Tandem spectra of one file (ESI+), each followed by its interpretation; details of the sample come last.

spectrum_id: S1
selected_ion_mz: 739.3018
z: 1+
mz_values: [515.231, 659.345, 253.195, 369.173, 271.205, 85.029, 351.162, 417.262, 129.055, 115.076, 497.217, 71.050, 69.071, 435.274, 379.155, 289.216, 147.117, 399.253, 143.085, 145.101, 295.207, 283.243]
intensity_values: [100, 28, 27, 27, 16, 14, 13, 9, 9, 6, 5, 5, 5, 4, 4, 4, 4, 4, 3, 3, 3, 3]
assignment: ["C25H39O9S+", "C33H55O11S+ (SO3 lost)", "C19H25+", null, "C19H27O+", "C4H5O2+", "C19H27O4S+", "C25H37O5+", "C6H9O3+", "C6H11O2+", null, "C4H7O+", "C5H9+", null, null, "C19H29O2+", null, null, null, null, null, null]
Tentative composition C33H55O14S2+. (p = 0.55). tR 402 s.

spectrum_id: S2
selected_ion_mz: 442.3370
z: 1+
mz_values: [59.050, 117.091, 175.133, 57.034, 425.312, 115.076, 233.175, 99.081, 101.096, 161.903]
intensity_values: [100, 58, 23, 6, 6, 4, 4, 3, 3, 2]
assignment: ["C3H7O+", "C6H13O2+", "C9H19O3+", "C3H5O+", "C21H45O8+ (NH3 lost)", "C6H11O2+", "C12H25O4+", null, null, null]
Likely PPG (7), CC(O)COC(C)COC(C)COC(C)COC(C)COC(C)COC(C)CO (C21H44O8, [M+NH4]+). Likely class: Organooxygen compounds. (p = 0.86). tR 372 s.
Ranked candidates for C21H44O8 [M+NH4]+: PPG (7), CC(O)COC(C)COC(C)COC(C)COC(C)COC(C)COC(C)CO: 0.86; CC(O)COCC(C)OCC(C)OCC(C)OCC(C)OCC(C)OCC(C)O: 0.03; none of these: 0.11

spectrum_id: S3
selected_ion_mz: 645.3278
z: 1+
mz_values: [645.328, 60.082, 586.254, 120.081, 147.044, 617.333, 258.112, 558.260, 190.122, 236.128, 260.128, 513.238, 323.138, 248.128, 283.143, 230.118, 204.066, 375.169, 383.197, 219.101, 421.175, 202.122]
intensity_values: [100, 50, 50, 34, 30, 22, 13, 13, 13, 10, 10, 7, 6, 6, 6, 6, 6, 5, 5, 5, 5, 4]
Mass differences fit CO to 617.333, C3H9N to 586.254. Low-mass fragments fit 120.081 C8H10N+, 60.082 C3H10N+. tR 295 s.

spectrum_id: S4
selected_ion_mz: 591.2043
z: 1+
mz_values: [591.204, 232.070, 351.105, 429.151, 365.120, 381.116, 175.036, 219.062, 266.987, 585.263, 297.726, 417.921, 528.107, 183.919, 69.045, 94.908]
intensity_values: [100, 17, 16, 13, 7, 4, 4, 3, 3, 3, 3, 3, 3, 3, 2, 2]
assignment: ["precursor", "C11H13NaO4+•", "C15H20NaO8+", "C21H26NaO8+ (C6H10O5 lost)", "C16H22NaO8+", "C16H22NaO9+", "C8H8NaO3+", "C10H12NaO4+", null, null, null, null, null, null, null, null]
Tentatively Citrusin B, COc1cc(C(O)C(CO)Oc2c(OC)cc(C=CCO)cc2OC)ccc1OC1OC(CO)C(O)C(O)C1O or a related isomer (C27H36O13, [M+Na]+). Likely class: Lignan glycosides. (p = 0.58). tR 250 s.
Ranked candidates for C27H36O13 [M+Na]+: Citrusin B, COc1cc(C(O)C(CO)Oc2c(OC)cc(C=CCO)cc2OC)ccc1OC1OC(CO)C(O)C(O)C1O: 0.58; none of these: 0.42

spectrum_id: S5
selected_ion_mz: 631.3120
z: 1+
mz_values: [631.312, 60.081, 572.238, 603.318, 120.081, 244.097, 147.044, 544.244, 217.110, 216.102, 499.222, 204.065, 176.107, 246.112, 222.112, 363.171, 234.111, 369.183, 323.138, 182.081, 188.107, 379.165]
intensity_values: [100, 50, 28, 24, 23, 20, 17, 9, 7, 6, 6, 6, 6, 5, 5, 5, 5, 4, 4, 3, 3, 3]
Mass differences fit CO to 603.318, C3H9N to 572.238. Low-mass fragments fit 120.081 C8H10N+, 60.081 C3H10N+. tR 272 s.

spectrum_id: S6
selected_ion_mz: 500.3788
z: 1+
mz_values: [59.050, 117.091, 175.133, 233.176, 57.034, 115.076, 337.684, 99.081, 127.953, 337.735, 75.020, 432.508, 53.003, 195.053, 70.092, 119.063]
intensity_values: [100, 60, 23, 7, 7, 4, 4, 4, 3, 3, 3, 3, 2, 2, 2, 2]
assignment: ["C3H7O+", "C6H13O2+", "C9H19O3+", "C12H25O4+", "C3H5O+", "C6H11O2+", null, null, null, null, null, null, null, null, null, null]
Likely PPG (8), CC(O)COC(C)COC(C)COC(C)COC(C)COC(C)COC(C)COC(C)CO (C24H50O9, [M+NH4]+). Likely class: Organooxygen compounds. (p = 0.72). tR 401 s.
Ranked candidates for C24H50O9 [M+NH4]+: PPG (8), CC(O)COC(C)COC(C)COC(C)COC(C)COC(C)COC(C)COC(C)CO: 0.72; CC(O)COC(C)COC(C)COC(C)COCC(C)OCC(C)OCC(C)OCC(C)O: 0.06; none of these: 0.22

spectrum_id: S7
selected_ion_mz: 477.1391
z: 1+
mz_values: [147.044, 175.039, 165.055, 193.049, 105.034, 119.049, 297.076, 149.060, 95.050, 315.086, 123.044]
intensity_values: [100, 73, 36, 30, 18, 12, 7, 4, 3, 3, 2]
assignment: ["C9H7O2+", "C10H7O3+", "C9H9O3+", "C10H9O4+", "C7H5O+", "C8H7O+", "C17H13O5+ (C6H12O6 lost)", null, null, null, null]
Tentatively O=C1OC2C=C(COC(=O)c3ccccc3)C3C(OC4OC(CO)C(O)C(O)C4O)OC=C1C23 or a related isomer (C23H24O11, [M+H]+). Likely class: Prenol lipids. (p = 0.51). tR 286 s.
Ranked candidates: O=C1OC2C=C(COC(=O)c3ccccc3)C3C(OC4OC(CO)C(O)C(O)C4O)OC=C1C23 as [M+H]+: 0.35; O=C(O)C1=COC(OC2OC(CO)C(O)C(O)C2O)C2C(COC(=O)c3ccccc3)=CC(O)C12 as [M+H-H2O]+: 0.08; O=C(O)C1=COC(OC2OC(CO)C(O)C(O)C2O)C2C(COC(=O)c3ccccc3)=CCC12O as [M+H-H2O]+: 0.06; none of these: 0.51

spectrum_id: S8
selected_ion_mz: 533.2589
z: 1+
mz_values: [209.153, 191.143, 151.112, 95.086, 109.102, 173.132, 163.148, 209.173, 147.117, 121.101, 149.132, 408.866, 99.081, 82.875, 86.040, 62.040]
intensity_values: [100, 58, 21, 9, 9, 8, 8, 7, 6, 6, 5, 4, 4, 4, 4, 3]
assignment: ["C13H21O2+", "C13H19O+", "C10H15O+", "C7H11+", "C8H13+", "C13H17+", "C12H19+", null, "C11H15+", "C9H13+", "C11H17+", null, null, null, null, null]
Ion C25H41O12+, likely [M+H]+ of C25H40O12; structure open. (p = 0.84). tR 260 s.

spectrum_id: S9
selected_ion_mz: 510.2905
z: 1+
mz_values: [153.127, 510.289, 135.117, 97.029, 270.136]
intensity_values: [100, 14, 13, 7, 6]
assignment: ["C10H17O+", "precursor", "C10H15+", "C5H5O2+", null]
Ion C23H44NO11+, likely [M+NH4]+ of C23H40O11; structure open. This scan alone may not settle the call. (p = 0.78). tR 273 s.

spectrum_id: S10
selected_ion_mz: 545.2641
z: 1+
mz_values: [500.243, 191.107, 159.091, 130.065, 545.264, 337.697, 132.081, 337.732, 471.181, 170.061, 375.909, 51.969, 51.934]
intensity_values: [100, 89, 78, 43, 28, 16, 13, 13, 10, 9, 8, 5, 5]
assignment: ["C31H34NO5+ (CH3NO lost)", "C12H15O2+", "C10H11N2+", "C9H8N+", "precursor", null, "C9H10N+", null, "C29H27O6+ (C3H10N2 lost)", null, null, null, null]
Tentative composition C32H37N2O6+. (p = 0.50). tR 385 s.

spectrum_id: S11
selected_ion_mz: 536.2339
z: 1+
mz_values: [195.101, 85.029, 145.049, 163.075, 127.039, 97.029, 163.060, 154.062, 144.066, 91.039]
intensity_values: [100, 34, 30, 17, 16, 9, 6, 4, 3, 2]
assignment: ["C11H15O3+", "C4H5O2+", "C6H9O4+", "C10H11O2+", "C6H7O3+", "C5H5O2+", "C6H11O5+", null, null, null]
Tentatively C=CCc1cc(OC)c(OC2OC(COC3OC(CO)C(O)C(O)C3O)C(O)C(O)C2O)c(OC)c1 or a related isomer (C23H34O13, [M+NH4]+). (p = 0.52). tR 276 s.
Ranked candidates for C23H34O13 [M+NH4]+: C=CCc1cc(OC)c(OC2OC(COC3OC(CO)C(O)C(O)C3O)C(O)C(O)C2O)c(OC)c1: 0.23; none of these: 0.77

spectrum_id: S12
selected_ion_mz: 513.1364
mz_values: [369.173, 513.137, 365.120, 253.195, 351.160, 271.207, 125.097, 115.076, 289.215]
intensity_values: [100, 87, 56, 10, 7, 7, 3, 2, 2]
Ion C24H26NaO11+, likely [M+Na]+ of C24H26O11; structure open. tR 370 s.

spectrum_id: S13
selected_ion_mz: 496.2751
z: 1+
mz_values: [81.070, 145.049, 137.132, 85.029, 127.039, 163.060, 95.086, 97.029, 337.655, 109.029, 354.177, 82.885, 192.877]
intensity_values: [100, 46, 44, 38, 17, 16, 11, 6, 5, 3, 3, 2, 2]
assignment: ["C6H9+", "C6H9O4+", "C10H17+", "C4H5O2+", "C6H7O3+", "C6H11O5+", "C7H11+", "C5H5O2+", null, null, null, null, null]
Tentatively Jasminoside N, CC(C)=CCCC(C)=CCOC1OC(COC2OC(CO)C(O)C(O)C2O)C(O)C(O)C1O or a related isomer (C22H38O11, [M+NH4]+). Likely class: Prenol lipids. (p = 0.51). tR 307 s.
Ranked candidates for C22H38O11 [M+NH4]+: Jasminoside N, CC(C)=CCCC(C)=CCOC1OC(COC2OC(CO)C(O)C(O)C2O)C(O)C(O)C1O: 0.12; C=CC(C)(CCC=C(C)C)OC1OC(CO)C(OC2OC(CO)C(O)C(O)C2O)C(O)C1O: 0.09; CC(C)=CCCC(C)=CCOC1OC(CO)C(OC2OC(CO)C(O)C(O)C2O)C(O)C1O: 0.06; C=CC(C)(CCC=C(C)C)OC1OC(COC2OC(CO)C(O)C(O)C2O)C(O)C(O)C1O (in silico): 0.03; none of these: 0.70

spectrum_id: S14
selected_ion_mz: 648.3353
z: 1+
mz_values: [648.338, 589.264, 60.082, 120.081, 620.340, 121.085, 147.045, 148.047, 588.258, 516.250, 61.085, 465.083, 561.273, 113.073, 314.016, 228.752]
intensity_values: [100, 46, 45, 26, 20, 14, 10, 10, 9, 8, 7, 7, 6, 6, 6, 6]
Mass differences fit CO to 620.340, C3H9N to 589.264. Low-mass fragments fit 120.081 C8H10N+, 60.082 C3H10N+. tR 295 s.

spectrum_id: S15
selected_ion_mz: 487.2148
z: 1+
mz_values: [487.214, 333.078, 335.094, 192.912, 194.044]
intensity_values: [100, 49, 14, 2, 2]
assignment: ["precursor", "C11H18NaO10+ (C10H18O lost)", "C11H20NaO10+ (C10H16O lost)", null, null]
Ion C21H36NaO11+, likely [M+Na]+ of C21H36O11; structure open. Likely class: Fatty Acyls. (p = 0.71). tR 251 s.
Ranked candidates for C21H36O11 [M+Na]+: C=CC(C)(CCC=C(C)CO)OC1OC(COC2OCC(O)C(O)C2O)C(O)C(O)C1O: 0.37; C=CC(C)(CCC=C(C)CO)OC1OC(COC2OCC(O)(CO)C2O)C(O)C(O)C1O: 0.10; none of these: 0.53

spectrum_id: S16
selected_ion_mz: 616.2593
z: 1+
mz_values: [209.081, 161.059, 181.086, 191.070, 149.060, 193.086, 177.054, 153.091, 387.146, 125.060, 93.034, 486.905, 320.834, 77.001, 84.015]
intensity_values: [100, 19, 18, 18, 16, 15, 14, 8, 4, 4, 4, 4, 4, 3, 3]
assignment: ["C11H13O4+", "C10H9O2+", "C10H13O3+", "C11H11O3+", "C9H9O2+", "C11H13O3+", "C10H9O3+", "C9H13O2+", null, "C7H9O2+", null, null, null, null, null]
Tentatively COc1cc(C=CCO)cc(OC)c1OC(CO)C(O)c1cc(OC)c(OC2OC(CO)C(O)C(O)C2O)c(OC)c1 or a related isomer (C28H38O14, [M+NH4]+). Likely class: Lignan glycosides. (p = 0.52). tR 251 s.
Ranked candidates for C28H38O14 [M+NH4]+: COc1cc(C=CCO)cc(OC)c1OC(CO)C(O)c1cc(OC)c(OC2OC(CO)C(O)C(O)C2O)c(OC)c1: 0.11; COc1cc(C(O)C(COC2OC(CO)C(O)C(O)C2O)Oc2c(OC)cc(C=CCO)cc2OC)cc(OC)c1O: 0.09; COc1cc(C(O)C(CO)Oc2c(OC)cc(C=CCOC3OC(CO)C(O)C(O)C3O)cc2OC)cc(OC)c1O: 0.04; COc1cc(C(O)C(COC2C(O)OC(CO)C(O)C2O)Oc2c(OC)cc(C=CCO)cc2OC)cc(OC)c1O: 0.03; none of these: 0.73

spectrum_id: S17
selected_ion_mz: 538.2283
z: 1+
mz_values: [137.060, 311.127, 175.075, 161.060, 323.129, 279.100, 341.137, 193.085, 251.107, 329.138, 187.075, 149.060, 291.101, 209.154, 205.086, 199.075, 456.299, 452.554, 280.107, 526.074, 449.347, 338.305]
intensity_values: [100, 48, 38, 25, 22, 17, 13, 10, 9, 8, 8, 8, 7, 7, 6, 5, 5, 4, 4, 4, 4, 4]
assignment: ["C8H9O2+", "C19H19O4+", "C11H11O2+", "C10H9O2+", null, null, "C20H21O5+ (C6H15NO6 lost)", "C11H13O3+", "C17H15O2+", "C19H21O5+", "C12H11O2+", "C9H9O2+", "C19H15O3+", "C13H21O2+", "C12H13O3+", "C13H11O2+", null, null, null, null, null, null]
Tentatively COc1cc(C2Oc3c(OC)cc(C=CCO)cc3C2COC2OC(CO)C(O)C(O)C2O)ccc1O or a related isomer (C26H32O11, [M+NH4]+). Likely class: 2-arylbenzofuran flavonoids. (p = 0.51). tR 267 s.
Ranked candidates for C26H32O11 [M+NH4]+: Dehydrodiconiferyl alcohol 4-O-beta-D-glucopyranoside, COc1cc(C2Oc3c(OC)cc(C=CCO)cc3C2CO)ccc1OC1OC(CO)C(O)C(O)C1O: 0.30; COc1cc(C2Oc3c(OC)cc(C=CCO)cc3C2COC2OC(CO)C(O)C(O)C2O)ccc1O: 0.05; COc1cc(C2Oc3c(OC)cc(C=CCOC4OC(CO)C(O)C(O)C4O)cc3C2CO)ccc1O: 0.05; none of these: 0.60

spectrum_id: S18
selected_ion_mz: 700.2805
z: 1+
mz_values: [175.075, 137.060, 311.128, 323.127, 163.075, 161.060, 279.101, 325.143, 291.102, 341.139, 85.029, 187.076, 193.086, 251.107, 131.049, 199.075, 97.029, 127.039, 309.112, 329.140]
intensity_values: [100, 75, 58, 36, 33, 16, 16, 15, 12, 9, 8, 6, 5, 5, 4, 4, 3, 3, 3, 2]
assignment: ["C11H11O2+", "C8H9O2+", "C19H19O4+", "C20H19O4+", "C10H11O2+", "C10H9O2+", "C18H15O3+", "C20H21O4+", "C19H15O3+", "C20H21O5+", "C4H5O2+", "C12H11O2+", "C11H13O3+", "C17H15O2+", "C9H7O+", null, null, null, null, null]
Tentatively COc1cc(C2Oc3c(OC)cc(C=CCOC4OC(CO)C(O)C(O)C4O)cc3C2CO)ccc1OC1OC(CO)C(O)C(O)C1O or a related isomer (C32H42O16, [M+NH4]+). Likely class: 2-arylbenzofuran flavonoids. (p = 0.53). tR 243 s.

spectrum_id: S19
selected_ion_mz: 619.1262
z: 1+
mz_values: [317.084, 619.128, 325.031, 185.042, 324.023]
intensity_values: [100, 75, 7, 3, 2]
assignment: ["C11H18NaO9+", "precursor", "C15H10NaO7+", null, null]
Tentatively Quercetin 3-sambubioside, O=c1c(OC2OC(CO)C(O)C(O)C2OC2OCC(O)C(O)C2O)c(-c2ccc(O)c(O)c2)oc2cc(O)cc(O)c12 or a related isomer (C26H28O16, [M+Na]+). Likely class: Flavonoids. (p = 0.52). tR 258 s.
Ranked candidates for C26H28O16 [M+Na]+: Quercetin 3-sambubioside, O=c1c(OC2OC(CO)C(O)C(O)C2OC2OCC(O)C(O)C2O)c(-c2ccc(O)c(O)c2)oc2cc(O)cc(O)c12: 0.29; Quercetin-3-O-vicianoside, O=c1c(OC2OC(COC3OCC(O)C(O)C3O)C(O)C(O)C2O)c(-c2ccc(O)c(O)c2)oc2cc(O)cc(O)c12: 0.05; none of these: 0.66

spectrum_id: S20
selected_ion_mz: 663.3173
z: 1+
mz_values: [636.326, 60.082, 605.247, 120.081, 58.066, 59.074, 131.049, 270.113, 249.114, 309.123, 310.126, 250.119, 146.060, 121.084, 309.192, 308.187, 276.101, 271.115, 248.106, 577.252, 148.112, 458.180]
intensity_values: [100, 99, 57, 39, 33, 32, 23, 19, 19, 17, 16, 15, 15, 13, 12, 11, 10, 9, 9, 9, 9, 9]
Low-mass fragments fit 148.112 C10H14N+, 120.081 C8H10N+, 60.082 C3H10N+, 58.066 C3H8N+. tR 313 s.

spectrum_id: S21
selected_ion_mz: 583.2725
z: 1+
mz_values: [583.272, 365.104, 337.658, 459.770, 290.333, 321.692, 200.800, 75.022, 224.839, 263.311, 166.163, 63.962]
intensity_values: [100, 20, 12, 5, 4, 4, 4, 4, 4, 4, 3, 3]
Tentative composition C27H44NaO12+. tR 305 s.

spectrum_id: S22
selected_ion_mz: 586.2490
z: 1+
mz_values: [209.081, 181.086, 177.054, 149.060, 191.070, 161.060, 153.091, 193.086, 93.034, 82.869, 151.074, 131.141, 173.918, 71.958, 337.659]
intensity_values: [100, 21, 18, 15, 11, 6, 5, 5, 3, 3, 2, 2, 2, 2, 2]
assignment: ["C11H13O4+", "C10H13O3+", "C10H9O3+", "C9H9O2+", "C11H11O3+", "C10H9O2+", "C9H13O2+", "C11H13O3+", null, null, null, null, null, null, null]
Tentatively Citrusin B, COc1cc(C(O)C(CO)Oc2c(OC)cc(C=CCO)cc2OC)ccc1OC1OC(CO)C(O)C(O)C1O or a related isomer (C27H36O13, [M+NH4]+). (p = 0.52). tR 250 s.
Ranked candidates for C27H36O13 [M+NH4]+: Citrusin B, COc1cc(C(O)C(CO)Oc2c(OC)cc(C=CCO)cc2OC)ccc1OC1OC(CO)C(O)C(O)C1O: 0.30; Guaiacylglycerol beta-sinapyl ether 7-O-glucoside, COc1cc(C(OC2OC(CO)C(O)C(O)C2O)C(CO)Oc2c(OC)cc(C=CCO)cc2OC)ccc1O: 0.11; COc1cc(C(O)C(CO)Oc2c(OC)cc(C=CCOC3OC(CO)C(O)C(O)C3O)cc2OC)ccc1O: 0.03; none of these: 0.56

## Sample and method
Source: Squamellaria kajewskii
Instrument: Orbitrap Fusion
Study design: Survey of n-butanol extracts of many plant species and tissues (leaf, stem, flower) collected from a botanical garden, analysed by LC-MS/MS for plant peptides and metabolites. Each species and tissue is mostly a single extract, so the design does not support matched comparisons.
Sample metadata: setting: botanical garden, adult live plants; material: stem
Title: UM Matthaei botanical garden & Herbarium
